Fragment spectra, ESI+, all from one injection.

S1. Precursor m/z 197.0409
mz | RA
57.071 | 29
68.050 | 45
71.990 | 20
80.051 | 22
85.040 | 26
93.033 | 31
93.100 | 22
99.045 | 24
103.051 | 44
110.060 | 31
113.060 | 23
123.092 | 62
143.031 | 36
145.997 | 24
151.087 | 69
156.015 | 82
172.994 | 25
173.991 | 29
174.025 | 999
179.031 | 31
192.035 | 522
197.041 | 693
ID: Not annotated. RT 0.5 min.

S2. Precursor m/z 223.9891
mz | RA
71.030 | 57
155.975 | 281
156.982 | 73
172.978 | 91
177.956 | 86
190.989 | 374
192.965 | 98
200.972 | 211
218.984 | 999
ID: Reads as inorganic or metal-containing ion. RT 0.5 min.

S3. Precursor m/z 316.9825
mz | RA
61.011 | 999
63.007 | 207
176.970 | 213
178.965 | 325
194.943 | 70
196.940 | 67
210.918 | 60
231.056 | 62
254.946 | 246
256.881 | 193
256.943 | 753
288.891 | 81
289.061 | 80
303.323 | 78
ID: Reads as inorganic or metal-containing ion. RT 0.7 min.

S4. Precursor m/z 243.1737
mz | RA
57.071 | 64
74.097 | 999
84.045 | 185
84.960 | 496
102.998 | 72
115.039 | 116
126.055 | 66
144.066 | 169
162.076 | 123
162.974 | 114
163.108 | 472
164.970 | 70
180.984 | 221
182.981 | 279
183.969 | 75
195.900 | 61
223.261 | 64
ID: No annotation. RT 0.7 min.

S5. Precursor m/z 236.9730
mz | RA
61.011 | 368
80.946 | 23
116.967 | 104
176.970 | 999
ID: Reads as inorganic or metal-containing ion. RT 0.8 min.

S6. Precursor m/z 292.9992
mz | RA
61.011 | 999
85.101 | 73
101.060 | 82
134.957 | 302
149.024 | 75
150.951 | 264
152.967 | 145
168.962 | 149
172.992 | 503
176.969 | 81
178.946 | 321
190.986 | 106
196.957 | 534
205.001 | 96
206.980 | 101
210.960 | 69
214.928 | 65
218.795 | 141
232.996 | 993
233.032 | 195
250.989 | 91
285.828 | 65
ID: By mass alone: 85.101 C6H13+. RT 0.8 min.

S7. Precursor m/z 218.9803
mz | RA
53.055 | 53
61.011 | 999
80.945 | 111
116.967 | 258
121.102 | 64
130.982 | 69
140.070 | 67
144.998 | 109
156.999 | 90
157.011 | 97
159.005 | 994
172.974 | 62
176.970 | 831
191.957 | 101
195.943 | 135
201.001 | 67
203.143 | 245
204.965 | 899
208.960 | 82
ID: Neutral losses: C2H2O to 176.970. RT 0.8 min.

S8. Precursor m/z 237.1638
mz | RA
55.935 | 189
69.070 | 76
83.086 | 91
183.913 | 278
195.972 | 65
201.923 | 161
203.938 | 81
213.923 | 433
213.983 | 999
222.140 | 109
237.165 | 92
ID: Ion formula C18H21+; adduct and structure open. This scan alone may not settle the call. Much of the strong signal is not assigned to this ion. RT 2.1 min.

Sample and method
Instrument: Q Exactive HF
Preparation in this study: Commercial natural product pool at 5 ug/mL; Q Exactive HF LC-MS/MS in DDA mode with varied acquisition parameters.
Material: commercial natural products pool
Method: DDA, Top 15
Dose: 5 ug/mL
Title: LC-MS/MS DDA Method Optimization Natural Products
Keywords: Natural compounds, Parameters, DDA
